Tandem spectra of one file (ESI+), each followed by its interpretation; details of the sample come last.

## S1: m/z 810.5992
810.6008 108 C44H86NNaO8P+ (precursor)
751.5272 270 C41H77NaO8P+
627.5345 704
605.5525 451 C39H73O4+
506.3620 11
504.3466 12
469.2706 19
467.2552 52 C23H41NaO6P+
267.2687 15
265.2533 24
184.0740 12
146.9823 999 C2H5NaO4P+
146.9618 12
109.1016 13
95.0857 14
Identity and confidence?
Tentative composition C44H86NNaO8P+. This scan alone may not settle the call. Confidence 0.85. Observed at 22.3 min.

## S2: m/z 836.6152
836.6179 69 C46H88NNaO8P+ (precursor)
777.5436 177 C43H79NaO8P+
653.5504 633
652.5944 26
631.5687 408 C41H75O4+
504.3479 13
495.2866 19
467.2553 48 C23H41NaO6P+
293.2853 27
265.2539 26
184.0741 127
147.0029 11
146.9824 999 C2H5NaO4P+
135.1173 12
109.1017 16
97.1016 14
95.0859 19
Annotation?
C46H88NNaO8P+; most likely C46H88NO8P as [M+Na]+. No structure assigned. Class: Glycerophospholipids. This scan alone may not settle the call. Confidence 0.82. Observed at 22.4 min.

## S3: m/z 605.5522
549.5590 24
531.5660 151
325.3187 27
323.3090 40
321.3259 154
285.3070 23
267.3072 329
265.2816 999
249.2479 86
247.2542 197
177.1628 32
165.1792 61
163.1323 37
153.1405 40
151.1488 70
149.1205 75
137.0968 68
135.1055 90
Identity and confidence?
Tentative composition C39H73O4+. This scan alone may not settle the call. Much of the strong signal is not assigned to this ion. Observed at 22.5 min.

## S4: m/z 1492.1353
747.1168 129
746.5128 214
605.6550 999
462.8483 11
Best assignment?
Tentative composition C82H161N2O16P2+. Another ion of the same compound would help confirm this. Much of the strong signal is not assigned to this ion. Observed at 22.5 min.

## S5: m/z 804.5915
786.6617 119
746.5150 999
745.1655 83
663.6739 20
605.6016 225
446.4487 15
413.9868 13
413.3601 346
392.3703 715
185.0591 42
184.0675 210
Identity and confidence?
The ion is C47H83NO7P+. This scan alone may not settle the call. Observed at 22.5 min.

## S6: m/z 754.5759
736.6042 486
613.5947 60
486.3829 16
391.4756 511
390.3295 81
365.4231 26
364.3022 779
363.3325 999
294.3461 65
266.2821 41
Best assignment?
Tentative composition C43H81NO7P+. Much of the strong signal is not assigned to this ion. Observed at 22.6 min.

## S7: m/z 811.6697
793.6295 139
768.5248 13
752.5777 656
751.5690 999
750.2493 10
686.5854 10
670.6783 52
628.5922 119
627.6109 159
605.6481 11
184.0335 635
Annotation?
Tentative composition C47H92N2O6P+. This scan alone may not settle the call. Much of the strong signal is not assigned to this ion. Observed at 22.6 min.

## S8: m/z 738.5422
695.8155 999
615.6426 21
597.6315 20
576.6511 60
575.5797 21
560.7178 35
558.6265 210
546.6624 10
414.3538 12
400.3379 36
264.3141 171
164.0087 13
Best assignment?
The ion is C40H78NNaO7P+. This scan alone may not settle the call. Much of the strong signal is not assigned to this ion. Observed at 22.6 min.

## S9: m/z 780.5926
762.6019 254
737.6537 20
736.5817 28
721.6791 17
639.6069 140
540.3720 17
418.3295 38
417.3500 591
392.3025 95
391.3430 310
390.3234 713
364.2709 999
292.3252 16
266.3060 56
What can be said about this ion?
Tentative composition C45H83NO7P+. Observed at 22.7 min.

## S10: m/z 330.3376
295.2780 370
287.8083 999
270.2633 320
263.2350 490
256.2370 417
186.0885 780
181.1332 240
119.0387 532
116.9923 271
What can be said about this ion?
Tentative composition C20H44NO2+. Much of the strong signal is not assigned to this ion. Observed at 22.7 min.

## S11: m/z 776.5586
776.5543 39 C43H80NNaO7P+ (precursor)
733.5161 284 C41H75NaO7P+
653.5478 20
635.5389 155 C41H72NaO3+
613.5571 62
493.2703 49 C25H43NaO6P+
465.2389 54 C23H39NaO6P+
307.3004 49 C21H39O+
279.2691 44 C19H35O+
184.0739 999
164.0088 269 C2H8NNaO4P+
145.9981 37
135.1173 21
121.1015 25
120.9665 173
97.0649 18
95.0858 31
93.0701 18
Identity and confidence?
Tentative composition C43H80NNaO7P+. Confidence 0.54. Observed at 22.7 min.

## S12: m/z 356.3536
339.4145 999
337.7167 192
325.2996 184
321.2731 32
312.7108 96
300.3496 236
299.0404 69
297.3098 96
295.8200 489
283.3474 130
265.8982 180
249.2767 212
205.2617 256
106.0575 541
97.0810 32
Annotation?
Tentative composition C22H46NO2+. Much of the strong signal is not assigned to this ion. Observed at 22.8 min.

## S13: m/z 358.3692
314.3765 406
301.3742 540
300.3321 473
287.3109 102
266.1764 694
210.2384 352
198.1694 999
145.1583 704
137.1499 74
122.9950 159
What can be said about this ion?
Tentative composition C22H48NO2+. Much of the strong signal is not assigned to this ion. Observed at 22.8 min.

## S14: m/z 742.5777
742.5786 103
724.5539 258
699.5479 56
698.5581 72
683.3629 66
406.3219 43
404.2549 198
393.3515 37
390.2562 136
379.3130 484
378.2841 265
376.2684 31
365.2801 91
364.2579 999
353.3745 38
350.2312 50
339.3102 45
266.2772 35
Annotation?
Tentative composition C42H81NO7P+. This scan alone may not settle the call. Observed at 22.8 min.

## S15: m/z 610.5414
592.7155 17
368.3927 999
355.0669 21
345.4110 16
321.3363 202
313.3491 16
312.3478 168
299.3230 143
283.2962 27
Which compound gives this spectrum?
Tentative composition C37H72NO5+. This scan alone may not settle the call. Observed at 22.8 min.

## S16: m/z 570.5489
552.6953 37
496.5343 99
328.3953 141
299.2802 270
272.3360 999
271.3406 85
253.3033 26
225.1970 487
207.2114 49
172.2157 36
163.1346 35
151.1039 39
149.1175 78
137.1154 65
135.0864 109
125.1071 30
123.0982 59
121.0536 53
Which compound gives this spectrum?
Tentative composition C35H72NO4+. This scan alone may not settle the call. Much of the strong signal is not assigned to this ion. Observed at 22.8 min.

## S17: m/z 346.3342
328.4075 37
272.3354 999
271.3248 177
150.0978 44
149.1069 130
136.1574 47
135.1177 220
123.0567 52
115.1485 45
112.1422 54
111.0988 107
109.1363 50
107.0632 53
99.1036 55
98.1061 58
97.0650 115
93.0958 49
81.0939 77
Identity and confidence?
Fragments with one fitting formula: 135.1177 C10H15+, 97.0650 C6H9O+. No confident formula. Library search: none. Observed at 22.9 min.

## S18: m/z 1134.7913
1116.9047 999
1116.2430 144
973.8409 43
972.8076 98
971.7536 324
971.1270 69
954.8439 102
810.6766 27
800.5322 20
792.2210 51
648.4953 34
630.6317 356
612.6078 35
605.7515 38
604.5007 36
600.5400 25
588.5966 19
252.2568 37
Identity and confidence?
Tentative composition C60H112NO18+. This scan alone may not settle the call. Observed at 22.9 min.

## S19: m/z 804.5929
786.5930 138
761.6141 90
760.6058 259
759.8698 27
680.6476 28
663.6265 23
662.6534 27
508.3455 12
420.3533 999
415.3316 19
385.9478 12
385.2909 325 C29H37+
322.3954 25
185.0667 45
184.0574 231
Identity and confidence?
The ion is C47H83NO7P+. Class: Glycerophospholipids. This scan alone may not settle the call. Confidence 0.93. Observed at 22.9 min.

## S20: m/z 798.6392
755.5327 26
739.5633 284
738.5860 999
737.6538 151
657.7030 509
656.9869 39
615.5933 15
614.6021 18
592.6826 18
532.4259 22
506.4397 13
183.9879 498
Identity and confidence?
Tentative composition C46H89NO7P+. This scan alone may not settle the call. Observed at 23.0 min.

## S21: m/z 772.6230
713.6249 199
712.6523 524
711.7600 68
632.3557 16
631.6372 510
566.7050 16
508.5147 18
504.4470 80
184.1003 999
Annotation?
Tentative composition C44H87NO7P+. This scan alone may not settle the call. Observed at 23.0 min.

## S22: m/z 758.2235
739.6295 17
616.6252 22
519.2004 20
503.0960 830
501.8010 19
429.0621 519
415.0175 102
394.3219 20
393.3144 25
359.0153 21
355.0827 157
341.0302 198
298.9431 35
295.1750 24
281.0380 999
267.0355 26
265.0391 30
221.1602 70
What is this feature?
Likely siloxane background ion. This scan alone may not settle the call. Confidence 0.93. Observed at 23.0 min.

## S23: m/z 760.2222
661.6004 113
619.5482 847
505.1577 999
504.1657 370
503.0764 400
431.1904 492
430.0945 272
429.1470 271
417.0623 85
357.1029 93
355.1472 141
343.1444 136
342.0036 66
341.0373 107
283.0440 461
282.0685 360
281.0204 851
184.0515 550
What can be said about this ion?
Likely siloxane background ion. This scan alone may not settle the call. Confidence 0.93. Observed at 23.0 min.

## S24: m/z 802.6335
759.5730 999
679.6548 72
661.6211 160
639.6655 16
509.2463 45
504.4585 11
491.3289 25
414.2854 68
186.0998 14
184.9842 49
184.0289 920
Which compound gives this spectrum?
Tentative composition C45H89NO8P+. Observed at 23.0 min.

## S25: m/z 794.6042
794.6050 141 C44H86NNaO7P+ (precursor)
751.5259 65
735.5323 881 C41H77NaO7P+
653.5499 294
631.5680 146
611.5391 169 C39H72NaO3+
589.5573 193 C39H73O3+
341.3059 43 C21H41O3+
307.3006 232 C21H39O+
279.2690 49 C19H35O+
262.2539 42 C18H32N+
164.0089 250 C2H8NNaO4P+
146.9823 999 C2H5NaO4P+
135.1172 43 C10H15+
121.1015 50 C9H13+
120.9665 130
109.1014 44 C8H13+
95.0858 65 C7H11+
What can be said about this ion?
A weak lead: PC O-36:2, C44H86NO7P, [M+Na]+. Confidence 0.63. Observed at 23.0 min.

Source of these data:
Organism or sample type: Homo sapiens
MS platform: LTQ Orbitrap Velos
Sample: time: 48 h; material: cells; treatment: viral protein NSP5 plasmid; strain: HEK293T
Data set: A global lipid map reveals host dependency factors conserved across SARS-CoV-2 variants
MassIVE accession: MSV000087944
